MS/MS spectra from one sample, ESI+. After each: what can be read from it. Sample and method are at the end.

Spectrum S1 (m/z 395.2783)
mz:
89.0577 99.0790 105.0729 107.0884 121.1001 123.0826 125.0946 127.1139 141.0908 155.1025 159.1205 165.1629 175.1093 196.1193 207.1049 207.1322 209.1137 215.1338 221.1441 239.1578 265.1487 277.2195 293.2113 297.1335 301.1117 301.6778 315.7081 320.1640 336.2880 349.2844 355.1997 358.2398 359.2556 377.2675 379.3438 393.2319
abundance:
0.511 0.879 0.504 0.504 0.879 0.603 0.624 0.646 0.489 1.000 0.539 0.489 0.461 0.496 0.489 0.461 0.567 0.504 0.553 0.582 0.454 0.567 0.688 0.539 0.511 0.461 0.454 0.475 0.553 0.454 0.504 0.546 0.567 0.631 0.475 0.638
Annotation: Tentative composition C23H39O5+. Much of the strong signal is not assigned to this ion. It comes off at 303 s.

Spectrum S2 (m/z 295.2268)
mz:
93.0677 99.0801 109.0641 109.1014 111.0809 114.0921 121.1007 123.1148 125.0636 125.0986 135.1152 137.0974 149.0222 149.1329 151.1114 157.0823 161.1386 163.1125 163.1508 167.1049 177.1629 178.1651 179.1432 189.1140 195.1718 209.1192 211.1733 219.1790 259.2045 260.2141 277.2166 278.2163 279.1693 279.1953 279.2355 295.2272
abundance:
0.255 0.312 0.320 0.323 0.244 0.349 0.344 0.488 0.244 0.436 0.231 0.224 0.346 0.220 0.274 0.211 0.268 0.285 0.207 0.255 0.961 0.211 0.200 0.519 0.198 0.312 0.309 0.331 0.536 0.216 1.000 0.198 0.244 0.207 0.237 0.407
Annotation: Composition C18H31O3+; not identified further. It comes off at 304 s.

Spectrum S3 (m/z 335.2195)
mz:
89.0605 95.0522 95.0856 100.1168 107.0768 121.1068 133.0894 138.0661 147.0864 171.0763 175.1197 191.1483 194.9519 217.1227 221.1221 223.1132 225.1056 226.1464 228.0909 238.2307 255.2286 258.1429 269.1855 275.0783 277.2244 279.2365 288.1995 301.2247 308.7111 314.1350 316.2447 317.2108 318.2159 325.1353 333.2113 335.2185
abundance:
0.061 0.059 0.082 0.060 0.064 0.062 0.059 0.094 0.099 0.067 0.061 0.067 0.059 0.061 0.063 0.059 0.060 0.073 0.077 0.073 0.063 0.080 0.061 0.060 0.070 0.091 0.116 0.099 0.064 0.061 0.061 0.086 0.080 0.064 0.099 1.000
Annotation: Tentative composition C18H32NaO4+. This scan alone may not settle the call. It comes off at 304 s.

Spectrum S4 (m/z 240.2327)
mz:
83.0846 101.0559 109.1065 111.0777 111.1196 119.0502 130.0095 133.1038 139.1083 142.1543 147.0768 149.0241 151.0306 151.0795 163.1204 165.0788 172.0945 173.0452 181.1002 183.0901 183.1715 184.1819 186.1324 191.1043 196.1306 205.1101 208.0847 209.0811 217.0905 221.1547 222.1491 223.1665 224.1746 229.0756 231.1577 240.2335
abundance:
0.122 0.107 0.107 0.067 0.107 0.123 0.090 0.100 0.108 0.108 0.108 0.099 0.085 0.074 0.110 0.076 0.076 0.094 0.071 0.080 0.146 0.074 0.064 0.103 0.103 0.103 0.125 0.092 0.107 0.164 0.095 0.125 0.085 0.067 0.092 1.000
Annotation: Tentative composition C15H30NO+. Much of the strong signal is not assigned to this ion. It comes off at 304 s.

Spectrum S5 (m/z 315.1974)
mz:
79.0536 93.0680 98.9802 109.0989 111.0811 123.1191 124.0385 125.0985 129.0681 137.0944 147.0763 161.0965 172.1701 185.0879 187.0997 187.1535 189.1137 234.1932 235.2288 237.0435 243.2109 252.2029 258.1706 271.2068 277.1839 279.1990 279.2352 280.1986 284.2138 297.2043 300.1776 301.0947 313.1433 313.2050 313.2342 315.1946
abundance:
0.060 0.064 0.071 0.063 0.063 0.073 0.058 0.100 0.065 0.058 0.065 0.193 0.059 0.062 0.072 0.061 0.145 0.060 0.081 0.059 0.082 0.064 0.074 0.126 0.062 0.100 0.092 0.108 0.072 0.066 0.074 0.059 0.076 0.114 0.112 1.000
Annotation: Tentative composition C20H27O3+. This scan alone may not settle the call. It comes off at 306 s.

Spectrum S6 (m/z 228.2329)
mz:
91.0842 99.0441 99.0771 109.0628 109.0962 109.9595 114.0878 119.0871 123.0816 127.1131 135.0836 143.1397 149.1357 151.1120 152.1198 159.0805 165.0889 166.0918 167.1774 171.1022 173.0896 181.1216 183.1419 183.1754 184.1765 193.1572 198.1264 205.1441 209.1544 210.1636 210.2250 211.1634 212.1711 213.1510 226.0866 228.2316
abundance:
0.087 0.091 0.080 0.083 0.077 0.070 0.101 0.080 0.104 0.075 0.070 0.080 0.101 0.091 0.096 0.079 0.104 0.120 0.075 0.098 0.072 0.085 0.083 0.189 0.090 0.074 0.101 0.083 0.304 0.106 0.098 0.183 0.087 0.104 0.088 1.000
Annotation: Tentative composition C14H30NO+. It comes off at 306 s.

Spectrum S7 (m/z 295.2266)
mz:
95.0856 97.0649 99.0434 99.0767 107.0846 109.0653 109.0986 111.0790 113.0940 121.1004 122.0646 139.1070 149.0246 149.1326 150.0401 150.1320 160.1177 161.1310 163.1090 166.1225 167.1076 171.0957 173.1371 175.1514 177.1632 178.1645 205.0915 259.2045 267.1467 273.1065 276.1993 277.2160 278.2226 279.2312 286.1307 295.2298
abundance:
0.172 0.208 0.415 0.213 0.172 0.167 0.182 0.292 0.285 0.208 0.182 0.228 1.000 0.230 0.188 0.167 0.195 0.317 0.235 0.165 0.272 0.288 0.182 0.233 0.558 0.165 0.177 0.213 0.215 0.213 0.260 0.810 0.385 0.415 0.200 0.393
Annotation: Composition C18H31O3+; not identified further. It comes off at 307 s.

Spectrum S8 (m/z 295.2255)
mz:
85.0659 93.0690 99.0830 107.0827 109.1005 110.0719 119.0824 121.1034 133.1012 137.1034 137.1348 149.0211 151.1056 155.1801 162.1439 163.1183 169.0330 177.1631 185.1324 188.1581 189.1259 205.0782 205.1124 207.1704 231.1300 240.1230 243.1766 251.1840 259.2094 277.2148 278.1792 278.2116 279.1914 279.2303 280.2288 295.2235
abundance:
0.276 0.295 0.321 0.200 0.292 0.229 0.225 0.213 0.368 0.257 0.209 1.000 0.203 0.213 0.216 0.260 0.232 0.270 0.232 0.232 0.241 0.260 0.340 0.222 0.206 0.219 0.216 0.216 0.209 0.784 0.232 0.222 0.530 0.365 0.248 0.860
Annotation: Mass differences fit H2O to 277.2148. Fragments with one fitting formula: 155.1801 C11H23+, 133.1012 C10H13+, 109.1005 C8H13+, 85.0659 C5H9O+. Formula: undetermined. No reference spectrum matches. It comes off at 308 s.

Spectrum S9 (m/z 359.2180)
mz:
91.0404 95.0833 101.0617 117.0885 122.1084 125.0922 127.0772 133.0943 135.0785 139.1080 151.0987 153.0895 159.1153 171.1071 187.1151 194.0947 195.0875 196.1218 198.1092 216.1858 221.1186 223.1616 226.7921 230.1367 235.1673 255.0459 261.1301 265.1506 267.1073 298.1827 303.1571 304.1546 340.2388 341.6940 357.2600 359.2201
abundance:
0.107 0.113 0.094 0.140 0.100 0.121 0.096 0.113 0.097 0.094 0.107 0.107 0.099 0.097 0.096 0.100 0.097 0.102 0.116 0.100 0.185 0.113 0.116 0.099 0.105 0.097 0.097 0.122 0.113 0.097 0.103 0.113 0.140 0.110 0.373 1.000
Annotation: Tentative composition C20H32NaO4+. The call may need more than this one scan. It comes off at 308 s.

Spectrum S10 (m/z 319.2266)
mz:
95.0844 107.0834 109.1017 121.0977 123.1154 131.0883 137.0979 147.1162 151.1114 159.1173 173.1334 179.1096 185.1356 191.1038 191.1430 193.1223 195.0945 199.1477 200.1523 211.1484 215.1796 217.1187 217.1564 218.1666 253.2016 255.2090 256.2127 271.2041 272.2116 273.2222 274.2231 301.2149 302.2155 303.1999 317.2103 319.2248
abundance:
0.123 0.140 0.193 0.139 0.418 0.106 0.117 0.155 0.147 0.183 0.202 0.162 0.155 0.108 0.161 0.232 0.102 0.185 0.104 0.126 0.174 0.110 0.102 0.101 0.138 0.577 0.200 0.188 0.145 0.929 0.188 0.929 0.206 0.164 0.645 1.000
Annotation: Composition C20H31O3+; not identified further. It comes off at 309 s.

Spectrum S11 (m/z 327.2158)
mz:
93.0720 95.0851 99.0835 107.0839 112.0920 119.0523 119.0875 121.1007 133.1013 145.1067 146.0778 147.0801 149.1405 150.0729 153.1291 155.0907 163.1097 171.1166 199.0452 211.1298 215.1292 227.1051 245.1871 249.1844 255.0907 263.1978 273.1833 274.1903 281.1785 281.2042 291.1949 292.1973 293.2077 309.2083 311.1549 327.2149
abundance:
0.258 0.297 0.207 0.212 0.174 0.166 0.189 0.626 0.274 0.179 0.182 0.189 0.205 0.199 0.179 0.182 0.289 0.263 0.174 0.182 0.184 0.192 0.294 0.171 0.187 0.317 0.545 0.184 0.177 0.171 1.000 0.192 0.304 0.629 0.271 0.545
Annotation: Tentative composition C18H31O5+. Much of the strong signal is not assigned to this ion. It comes off at 310 s.

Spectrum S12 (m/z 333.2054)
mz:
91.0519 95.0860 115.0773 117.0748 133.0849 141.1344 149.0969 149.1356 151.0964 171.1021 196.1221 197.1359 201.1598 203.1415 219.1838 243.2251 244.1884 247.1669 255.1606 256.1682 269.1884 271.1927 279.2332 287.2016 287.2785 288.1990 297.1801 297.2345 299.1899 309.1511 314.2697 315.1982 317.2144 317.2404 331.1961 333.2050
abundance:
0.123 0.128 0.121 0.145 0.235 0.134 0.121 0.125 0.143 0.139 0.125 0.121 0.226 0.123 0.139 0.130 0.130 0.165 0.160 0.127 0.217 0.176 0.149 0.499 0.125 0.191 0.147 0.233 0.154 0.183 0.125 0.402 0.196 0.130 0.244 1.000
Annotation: Likely formula C20H28O4 ([M+H]+, ion C20H29O4+). It comes off at 310 s.

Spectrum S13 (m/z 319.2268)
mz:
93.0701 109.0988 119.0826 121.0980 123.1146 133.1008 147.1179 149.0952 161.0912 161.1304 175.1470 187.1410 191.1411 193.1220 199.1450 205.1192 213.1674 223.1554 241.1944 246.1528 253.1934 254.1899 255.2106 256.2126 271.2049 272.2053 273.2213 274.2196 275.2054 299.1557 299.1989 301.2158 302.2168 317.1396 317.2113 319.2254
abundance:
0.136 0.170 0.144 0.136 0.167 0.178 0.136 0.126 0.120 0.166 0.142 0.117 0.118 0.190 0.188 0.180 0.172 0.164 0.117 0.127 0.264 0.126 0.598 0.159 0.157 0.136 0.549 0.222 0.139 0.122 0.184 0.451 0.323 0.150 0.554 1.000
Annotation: Tentative composition C20H31O3+. This scan alone may not settle the call. It comes off at 311 s.

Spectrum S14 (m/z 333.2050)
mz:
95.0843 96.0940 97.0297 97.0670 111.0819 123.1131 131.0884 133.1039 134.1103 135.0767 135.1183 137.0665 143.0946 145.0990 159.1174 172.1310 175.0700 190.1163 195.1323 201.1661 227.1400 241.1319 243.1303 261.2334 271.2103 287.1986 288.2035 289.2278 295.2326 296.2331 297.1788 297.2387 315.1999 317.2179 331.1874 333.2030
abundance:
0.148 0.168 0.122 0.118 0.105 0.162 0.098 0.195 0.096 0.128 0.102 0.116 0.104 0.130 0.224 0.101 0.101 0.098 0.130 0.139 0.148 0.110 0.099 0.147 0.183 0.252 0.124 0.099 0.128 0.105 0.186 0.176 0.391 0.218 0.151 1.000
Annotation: Mass differences fit CH2O2 to 287.1986. Fragments with one fitting formula: 159.1174 C12H15+. Formula: undetermined. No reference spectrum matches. It comes off at 311 s.

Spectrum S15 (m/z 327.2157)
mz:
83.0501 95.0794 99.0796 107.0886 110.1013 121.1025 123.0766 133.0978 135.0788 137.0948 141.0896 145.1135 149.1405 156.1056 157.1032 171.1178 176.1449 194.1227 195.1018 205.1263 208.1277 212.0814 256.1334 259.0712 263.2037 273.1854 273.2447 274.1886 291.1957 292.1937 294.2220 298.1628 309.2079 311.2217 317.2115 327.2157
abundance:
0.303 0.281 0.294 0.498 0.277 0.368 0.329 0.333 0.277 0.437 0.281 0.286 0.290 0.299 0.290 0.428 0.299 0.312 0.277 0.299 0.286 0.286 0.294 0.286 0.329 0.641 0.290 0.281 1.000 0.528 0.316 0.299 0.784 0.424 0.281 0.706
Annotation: Tentative composition C18H31O5+. Much of the strong signal is not assigned to this ion. It comes off at 311 s.

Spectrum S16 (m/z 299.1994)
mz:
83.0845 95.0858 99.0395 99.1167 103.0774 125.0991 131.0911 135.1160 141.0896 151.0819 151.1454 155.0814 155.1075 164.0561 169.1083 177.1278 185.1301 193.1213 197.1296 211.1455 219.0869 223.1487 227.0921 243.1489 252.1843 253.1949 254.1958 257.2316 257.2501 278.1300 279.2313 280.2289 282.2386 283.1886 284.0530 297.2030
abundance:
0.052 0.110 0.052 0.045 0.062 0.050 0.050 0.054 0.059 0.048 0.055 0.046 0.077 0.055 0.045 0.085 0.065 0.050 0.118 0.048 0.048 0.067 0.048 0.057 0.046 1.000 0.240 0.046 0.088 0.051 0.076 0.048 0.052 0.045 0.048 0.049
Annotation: Tentative composition C20H27O2+. This scan alone may not settle the call. It comes off at 311 s.
Peak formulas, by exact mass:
83.0845 C6H11+
95.0858 C7H11+
99.1167 C7H15+
135.1160 C10H15+
155.1075 C9H15O2+
177.1278 C12H17O+
193.1213 C12H17O2+
223.1487 C17H19+
253.1949 C19H25+

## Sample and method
Listed for the study as a whole: Homo sapiens, environmental samples
Acquired on: maXis
Preparation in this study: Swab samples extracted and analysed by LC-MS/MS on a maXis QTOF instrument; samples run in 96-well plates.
Sample: material: house wall surface
Project: Amazon skin and environmental samples
Accession: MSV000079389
